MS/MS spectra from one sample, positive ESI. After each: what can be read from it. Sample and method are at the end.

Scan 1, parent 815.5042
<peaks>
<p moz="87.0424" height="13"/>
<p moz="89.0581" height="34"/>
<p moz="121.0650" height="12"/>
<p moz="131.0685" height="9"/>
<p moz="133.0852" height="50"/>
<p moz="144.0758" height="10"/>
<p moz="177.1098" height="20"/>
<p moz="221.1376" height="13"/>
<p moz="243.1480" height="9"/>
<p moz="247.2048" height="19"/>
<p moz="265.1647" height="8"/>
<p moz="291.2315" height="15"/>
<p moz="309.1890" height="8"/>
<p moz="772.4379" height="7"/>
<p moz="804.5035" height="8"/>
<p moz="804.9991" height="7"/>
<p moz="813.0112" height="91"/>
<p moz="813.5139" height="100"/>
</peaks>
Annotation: By mass alone: 144.0758 C5H10N3O2+, 121.0650 C8H9O+. RT 6.2 min.

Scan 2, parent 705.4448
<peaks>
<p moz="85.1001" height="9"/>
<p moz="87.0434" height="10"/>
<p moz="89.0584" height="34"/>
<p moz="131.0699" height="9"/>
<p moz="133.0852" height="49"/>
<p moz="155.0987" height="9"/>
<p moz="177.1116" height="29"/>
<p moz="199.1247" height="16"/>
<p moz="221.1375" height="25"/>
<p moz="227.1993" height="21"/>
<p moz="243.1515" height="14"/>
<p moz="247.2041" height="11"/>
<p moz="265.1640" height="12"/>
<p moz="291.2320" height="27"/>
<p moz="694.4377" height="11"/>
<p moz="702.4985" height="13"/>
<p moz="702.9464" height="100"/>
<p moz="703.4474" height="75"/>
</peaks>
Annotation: By mass alone: 87.0434 C4H7O2+, 85.1001 C6H13+. RT 6.2 min.

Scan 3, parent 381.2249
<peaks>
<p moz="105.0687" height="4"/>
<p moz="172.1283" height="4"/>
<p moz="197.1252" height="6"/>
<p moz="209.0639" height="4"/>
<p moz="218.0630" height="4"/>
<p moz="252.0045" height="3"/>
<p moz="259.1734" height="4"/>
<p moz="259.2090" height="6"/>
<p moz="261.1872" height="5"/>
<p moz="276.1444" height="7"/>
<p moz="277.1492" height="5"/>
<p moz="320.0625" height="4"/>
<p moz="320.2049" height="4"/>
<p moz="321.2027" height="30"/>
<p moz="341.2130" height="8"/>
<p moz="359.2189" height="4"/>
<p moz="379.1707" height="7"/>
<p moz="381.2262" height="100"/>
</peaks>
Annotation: Ion formula probably C19H34NaO6+. A better scan would help confirm this. RT 6.1 min.

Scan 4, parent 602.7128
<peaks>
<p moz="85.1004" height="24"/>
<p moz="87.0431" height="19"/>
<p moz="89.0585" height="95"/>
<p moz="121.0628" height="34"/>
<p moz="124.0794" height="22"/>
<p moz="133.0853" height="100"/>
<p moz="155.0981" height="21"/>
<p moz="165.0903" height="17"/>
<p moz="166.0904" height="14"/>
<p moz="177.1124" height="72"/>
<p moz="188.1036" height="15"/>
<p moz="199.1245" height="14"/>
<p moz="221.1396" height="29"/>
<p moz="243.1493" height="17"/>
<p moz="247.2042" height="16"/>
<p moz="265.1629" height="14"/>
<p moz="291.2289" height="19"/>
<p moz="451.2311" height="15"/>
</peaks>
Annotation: By mass alone: 87.0431 C4H7O2+, 85.1004 C6H13+. RT 6.1 min.

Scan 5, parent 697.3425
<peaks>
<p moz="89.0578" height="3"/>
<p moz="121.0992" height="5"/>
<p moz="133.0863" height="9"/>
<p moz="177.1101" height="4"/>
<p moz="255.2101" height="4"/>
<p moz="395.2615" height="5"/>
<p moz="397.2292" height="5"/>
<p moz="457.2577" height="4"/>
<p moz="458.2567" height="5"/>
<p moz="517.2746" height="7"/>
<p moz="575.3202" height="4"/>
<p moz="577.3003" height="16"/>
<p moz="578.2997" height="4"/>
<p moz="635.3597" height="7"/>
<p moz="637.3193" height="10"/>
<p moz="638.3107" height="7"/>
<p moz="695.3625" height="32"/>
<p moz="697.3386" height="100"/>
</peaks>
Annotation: Ion formula probably C33H54NaO14+. A better scan would help confirm this. RT 6.0 min.

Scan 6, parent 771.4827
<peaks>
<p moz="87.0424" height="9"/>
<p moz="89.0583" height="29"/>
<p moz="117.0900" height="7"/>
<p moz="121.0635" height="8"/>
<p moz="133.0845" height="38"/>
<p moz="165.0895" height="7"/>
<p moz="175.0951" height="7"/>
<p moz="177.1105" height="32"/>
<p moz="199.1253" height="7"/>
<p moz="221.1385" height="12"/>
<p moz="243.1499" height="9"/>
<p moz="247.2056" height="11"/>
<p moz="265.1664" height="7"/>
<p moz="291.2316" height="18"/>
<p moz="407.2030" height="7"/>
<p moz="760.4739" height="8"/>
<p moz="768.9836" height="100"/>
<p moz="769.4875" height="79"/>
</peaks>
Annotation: Ion formula probably C39H72NaO13+. A better scan would help confirm this. RT 6.2 min.

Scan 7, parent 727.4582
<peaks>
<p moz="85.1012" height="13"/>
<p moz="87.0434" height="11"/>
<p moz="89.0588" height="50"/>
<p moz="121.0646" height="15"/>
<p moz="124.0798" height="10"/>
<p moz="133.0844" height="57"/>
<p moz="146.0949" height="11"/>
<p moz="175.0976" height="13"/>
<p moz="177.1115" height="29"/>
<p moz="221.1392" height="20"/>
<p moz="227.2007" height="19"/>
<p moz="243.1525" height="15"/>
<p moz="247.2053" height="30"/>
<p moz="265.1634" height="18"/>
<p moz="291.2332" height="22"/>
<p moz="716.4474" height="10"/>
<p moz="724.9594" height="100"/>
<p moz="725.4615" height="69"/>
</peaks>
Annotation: Ion formula probably C37H68NaO12+. This ion alone may not settle the call. RT 6.2 min.

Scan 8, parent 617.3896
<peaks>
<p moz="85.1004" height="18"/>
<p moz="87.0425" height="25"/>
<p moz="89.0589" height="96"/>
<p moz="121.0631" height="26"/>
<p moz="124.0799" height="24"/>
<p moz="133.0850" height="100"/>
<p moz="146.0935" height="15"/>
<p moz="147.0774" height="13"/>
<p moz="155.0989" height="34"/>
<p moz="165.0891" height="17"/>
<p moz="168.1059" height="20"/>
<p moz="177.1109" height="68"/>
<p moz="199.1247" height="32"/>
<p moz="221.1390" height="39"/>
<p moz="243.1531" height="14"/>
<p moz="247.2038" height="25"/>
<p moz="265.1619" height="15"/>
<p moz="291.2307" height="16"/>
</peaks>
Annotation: By mass alone: 89.0589 C4H9O2+, 85.1004 C6H13+. RT 6.1 min.

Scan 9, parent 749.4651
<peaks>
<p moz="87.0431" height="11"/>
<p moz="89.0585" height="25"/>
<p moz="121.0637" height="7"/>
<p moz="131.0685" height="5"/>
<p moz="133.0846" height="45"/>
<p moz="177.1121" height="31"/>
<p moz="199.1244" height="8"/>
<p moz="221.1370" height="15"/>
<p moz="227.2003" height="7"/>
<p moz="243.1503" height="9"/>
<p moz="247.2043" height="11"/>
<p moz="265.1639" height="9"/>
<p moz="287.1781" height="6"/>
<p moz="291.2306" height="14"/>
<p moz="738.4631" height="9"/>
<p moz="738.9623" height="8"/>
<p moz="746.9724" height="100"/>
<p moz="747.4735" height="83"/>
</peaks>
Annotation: By mass alone: 89.0585 C4H9O2+, 87.0431 C4H7O2+. RT 6.2 min.

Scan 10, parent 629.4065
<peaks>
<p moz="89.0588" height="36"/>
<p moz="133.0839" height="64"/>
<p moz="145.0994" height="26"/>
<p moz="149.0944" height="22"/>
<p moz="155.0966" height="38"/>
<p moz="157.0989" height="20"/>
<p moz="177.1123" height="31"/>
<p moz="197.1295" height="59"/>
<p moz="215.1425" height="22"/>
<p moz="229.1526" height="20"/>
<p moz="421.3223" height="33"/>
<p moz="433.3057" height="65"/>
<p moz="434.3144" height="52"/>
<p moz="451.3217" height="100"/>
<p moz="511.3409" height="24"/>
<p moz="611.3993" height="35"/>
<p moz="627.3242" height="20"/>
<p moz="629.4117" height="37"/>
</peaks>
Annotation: Ion formula probably C37H57O8+. A better scan would help confirm this. Some main peaks are unassigned, so the spectrum may be mixed. RT 6.1 min.

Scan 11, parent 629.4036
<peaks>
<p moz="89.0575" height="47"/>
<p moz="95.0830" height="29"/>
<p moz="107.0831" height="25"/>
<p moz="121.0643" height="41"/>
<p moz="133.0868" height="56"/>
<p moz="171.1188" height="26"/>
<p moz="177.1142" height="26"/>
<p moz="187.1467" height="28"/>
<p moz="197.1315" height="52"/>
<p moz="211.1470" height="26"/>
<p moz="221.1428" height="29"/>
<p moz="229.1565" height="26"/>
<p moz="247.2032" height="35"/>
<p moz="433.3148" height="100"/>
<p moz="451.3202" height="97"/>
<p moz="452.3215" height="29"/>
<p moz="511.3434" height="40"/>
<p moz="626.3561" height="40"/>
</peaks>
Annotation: Ion formula probably C37H57O8+. RT 6.1 min.

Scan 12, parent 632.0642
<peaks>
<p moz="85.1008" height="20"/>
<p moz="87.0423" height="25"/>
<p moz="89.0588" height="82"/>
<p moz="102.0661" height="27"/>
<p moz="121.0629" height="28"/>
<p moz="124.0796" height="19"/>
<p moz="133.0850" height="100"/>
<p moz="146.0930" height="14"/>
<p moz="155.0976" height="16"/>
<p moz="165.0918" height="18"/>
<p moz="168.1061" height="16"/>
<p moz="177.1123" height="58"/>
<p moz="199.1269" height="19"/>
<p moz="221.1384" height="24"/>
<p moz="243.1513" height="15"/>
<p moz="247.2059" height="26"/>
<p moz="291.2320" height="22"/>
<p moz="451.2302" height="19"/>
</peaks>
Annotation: By mass alone: 89.0588 C4H9O2+, 85.1008 C6H13+. RT 6.1 min.

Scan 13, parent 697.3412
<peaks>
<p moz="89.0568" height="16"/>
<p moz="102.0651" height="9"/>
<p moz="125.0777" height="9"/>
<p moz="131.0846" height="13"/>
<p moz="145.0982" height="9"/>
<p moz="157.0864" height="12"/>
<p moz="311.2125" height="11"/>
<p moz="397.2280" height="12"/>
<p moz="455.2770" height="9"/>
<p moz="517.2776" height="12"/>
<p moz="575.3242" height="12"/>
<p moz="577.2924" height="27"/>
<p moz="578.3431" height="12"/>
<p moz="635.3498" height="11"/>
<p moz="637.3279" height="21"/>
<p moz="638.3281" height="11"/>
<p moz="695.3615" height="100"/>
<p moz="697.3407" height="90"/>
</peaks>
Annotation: Ion formula probably C33H54NaO14+. A better scan would help confirm this. RT 6.0 min.

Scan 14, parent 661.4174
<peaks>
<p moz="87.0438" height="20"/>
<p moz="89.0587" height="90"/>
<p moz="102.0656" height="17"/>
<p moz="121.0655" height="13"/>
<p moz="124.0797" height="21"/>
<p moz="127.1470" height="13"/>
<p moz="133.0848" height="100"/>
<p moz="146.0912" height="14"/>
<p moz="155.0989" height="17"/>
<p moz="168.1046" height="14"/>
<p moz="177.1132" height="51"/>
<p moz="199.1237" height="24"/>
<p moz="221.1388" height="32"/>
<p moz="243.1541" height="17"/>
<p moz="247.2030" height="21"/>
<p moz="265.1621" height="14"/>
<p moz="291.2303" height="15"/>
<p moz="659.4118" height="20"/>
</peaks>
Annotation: By mass alone: 146.0912 C5H12N3O2+, 127.1470 C9H19+, 121.0655 C8H9O+, 102.0656 C3H8N3O+, 89.0587 C4H9O2+, 87.0438 C4H7O2+. RT 6.1 min.

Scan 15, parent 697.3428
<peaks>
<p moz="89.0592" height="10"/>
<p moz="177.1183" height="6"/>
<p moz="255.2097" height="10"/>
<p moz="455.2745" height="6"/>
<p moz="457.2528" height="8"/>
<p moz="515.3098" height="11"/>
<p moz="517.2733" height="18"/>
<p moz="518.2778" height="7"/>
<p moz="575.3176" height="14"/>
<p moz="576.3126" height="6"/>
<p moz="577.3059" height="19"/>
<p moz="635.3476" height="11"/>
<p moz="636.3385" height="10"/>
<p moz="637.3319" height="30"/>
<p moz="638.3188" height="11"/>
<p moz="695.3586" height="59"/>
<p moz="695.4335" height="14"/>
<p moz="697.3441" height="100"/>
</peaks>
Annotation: Ion formula probably C33H54NaO14+. A better scan would help confirm this. RT 6.0 min.

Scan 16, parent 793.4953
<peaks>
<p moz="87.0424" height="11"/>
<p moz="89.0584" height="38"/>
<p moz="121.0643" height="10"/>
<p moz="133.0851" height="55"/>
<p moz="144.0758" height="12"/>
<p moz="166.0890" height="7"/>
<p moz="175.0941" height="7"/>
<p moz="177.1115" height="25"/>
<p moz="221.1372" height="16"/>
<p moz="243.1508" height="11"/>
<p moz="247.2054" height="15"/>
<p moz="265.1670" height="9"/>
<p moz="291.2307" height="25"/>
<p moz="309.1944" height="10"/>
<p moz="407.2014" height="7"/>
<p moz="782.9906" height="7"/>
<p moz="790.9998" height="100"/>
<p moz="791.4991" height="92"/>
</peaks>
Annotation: By mass alone: 144.0758 C5H10N3O2+. RT 6.2 min.

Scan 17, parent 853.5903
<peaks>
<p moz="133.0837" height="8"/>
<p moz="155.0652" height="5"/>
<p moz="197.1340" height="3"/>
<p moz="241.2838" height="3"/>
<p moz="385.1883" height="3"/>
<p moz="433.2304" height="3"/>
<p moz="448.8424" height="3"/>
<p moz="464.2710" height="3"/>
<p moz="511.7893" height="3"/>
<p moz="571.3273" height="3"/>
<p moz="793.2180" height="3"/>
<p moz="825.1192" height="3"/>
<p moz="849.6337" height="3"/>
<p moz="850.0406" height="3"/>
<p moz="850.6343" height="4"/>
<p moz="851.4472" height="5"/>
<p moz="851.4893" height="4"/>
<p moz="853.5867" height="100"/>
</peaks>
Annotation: Ion formula probably C42H86NaO15+. This ion alone may not settle the call. RT 6.0 min.

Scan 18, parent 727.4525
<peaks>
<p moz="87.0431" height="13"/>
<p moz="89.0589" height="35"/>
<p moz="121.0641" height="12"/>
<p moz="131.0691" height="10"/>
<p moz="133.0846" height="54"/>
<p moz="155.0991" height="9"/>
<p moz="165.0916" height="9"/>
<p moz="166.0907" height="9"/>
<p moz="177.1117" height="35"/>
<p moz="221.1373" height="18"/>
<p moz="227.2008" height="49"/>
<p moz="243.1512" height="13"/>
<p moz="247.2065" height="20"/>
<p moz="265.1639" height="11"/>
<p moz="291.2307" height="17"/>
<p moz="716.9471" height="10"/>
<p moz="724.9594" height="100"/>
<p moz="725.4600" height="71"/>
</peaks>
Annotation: By mass alone: 165.0916 C10H13O2+, 89.0589 C4H9O2+, 87.0431 C4H7O2+. RT 6.2 min.

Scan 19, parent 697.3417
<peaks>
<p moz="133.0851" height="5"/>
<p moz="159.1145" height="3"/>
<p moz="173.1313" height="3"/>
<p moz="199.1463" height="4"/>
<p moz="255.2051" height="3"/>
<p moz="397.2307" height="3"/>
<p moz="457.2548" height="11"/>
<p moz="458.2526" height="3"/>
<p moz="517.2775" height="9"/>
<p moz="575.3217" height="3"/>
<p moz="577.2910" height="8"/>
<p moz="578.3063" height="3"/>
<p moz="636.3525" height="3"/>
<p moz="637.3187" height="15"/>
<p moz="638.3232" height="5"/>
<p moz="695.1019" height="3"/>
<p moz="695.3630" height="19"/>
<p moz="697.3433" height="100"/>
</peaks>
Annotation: Ion formula probably C33H54NaO14+. A better scan would help confirm this. RT 6.1 min.
Peak formulas, by exact mass: 133.0851 = C6H13O3+; 173.1313 = C13H17+; 457.2548 = C25H38NaO6+; 458.2526 = C23H38O9+•; 517.2775 = C27H42NaO8+; 575.3217 = C32H47O9+; 637.3187 = C31H50NaO12+ loss of C2H4O2; 697.3433 = precursor

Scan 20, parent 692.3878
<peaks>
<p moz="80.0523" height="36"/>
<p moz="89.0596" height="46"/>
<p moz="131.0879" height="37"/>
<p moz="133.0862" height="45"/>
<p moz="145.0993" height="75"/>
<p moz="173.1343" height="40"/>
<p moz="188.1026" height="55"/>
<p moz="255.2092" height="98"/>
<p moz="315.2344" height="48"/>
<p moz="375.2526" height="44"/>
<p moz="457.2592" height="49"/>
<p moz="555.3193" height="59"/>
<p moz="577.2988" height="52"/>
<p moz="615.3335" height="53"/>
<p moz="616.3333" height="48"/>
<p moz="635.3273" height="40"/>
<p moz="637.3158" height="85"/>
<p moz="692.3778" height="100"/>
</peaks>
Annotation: By mass alone: 133.0862 C6H13O3+, 89.0596 C4H9O2+. RT 6.1 min.

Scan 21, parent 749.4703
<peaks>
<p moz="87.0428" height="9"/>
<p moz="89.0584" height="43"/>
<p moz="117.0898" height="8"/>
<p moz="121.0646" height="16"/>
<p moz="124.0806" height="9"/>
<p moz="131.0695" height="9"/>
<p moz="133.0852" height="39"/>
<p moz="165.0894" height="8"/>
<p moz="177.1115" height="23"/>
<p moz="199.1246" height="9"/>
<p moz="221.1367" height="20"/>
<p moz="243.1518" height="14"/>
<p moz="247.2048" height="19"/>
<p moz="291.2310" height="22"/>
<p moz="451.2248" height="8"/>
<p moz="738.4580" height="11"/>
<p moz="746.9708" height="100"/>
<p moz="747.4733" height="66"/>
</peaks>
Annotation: By mass alone: 87.0428 C4H7O2+. RT 6.2 min.

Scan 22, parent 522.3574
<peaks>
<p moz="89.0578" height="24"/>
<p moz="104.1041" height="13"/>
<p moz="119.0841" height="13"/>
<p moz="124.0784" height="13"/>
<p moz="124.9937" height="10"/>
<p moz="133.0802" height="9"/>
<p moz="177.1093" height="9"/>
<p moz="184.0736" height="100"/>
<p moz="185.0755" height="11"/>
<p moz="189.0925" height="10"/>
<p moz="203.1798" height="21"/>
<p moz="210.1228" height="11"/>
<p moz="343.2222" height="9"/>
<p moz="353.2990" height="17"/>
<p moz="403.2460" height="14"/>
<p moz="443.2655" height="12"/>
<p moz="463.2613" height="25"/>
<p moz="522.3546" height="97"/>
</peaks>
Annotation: The ion is C26H53NO7P+. A better scan would help confirm this. RT 6.0 min.

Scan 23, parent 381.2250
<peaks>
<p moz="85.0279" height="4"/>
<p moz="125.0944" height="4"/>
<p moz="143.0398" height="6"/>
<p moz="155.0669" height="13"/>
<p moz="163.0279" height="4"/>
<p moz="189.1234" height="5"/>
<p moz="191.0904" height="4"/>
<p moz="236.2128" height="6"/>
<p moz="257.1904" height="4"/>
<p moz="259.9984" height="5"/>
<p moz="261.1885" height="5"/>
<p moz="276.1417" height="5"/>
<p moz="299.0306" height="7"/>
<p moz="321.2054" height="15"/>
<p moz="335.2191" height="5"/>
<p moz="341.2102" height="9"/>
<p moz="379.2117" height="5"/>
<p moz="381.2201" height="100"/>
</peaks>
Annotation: Neutral losses: CH2O2 to 335.2191. By mass alone: 85.0279 C4H5O2+. RT 6.1 min.

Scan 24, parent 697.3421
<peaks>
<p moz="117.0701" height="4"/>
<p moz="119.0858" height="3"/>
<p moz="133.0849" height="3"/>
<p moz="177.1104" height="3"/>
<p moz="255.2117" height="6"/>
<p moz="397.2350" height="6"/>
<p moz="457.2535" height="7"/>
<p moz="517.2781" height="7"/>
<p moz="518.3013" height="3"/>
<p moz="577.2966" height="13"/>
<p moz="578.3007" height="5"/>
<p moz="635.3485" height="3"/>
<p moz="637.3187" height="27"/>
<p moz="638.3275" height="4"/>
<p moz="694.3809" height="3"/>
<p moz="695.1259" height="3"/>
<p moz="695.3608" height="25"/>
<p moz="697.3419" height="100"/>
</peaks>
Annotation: Ion formula probably C33H54NaO14+. A better scan would help confirm this. RT 6.0 min.
Peak formulas, by exact mass: 117.0701 = C9H9+; 119.0858 = C9H11+; 133.0849 = C6H13O3+; 255.2117 = C19H27+; 397.2350 = C23H34NaO4+; 457.2535 = C25H38NaO6+; 517.2781 = C27H42NaO8+; 637.3187 = C31H50NaO12+ loss of C2H4O2; 697.3419 = precursor

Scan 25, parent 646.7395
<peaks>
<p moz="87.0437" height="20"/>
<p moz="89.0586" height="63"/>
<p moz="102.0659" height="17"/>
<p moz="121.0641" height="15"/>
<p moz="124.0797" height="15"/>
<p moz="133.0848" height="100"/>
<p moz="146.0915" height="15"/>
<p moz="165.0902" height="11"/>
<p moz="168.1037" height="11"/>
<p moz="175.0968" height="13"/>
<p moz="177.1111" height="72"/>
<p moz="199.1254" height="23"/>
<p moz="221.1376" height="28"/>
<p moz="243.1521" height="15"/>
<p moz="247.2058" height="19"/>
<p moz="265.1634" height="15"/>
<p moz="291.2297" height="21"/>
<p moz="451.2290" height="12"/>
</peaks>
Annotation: By mass alone: 146.0915 C5H12N3O2+, 89.0586 C4H9O2+, 87.0437 C4H7O2+. RT 6.1 min.

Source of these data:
Species: Homo sapiens
MS platform: maXis
Study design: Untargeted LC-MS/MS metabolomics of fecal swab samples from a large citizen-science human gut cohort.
Clinical group: unhealthy (not otherwise specified)
Extract: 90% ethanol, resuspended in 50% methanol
Material: feces
Project: AmericanGut3K dataset
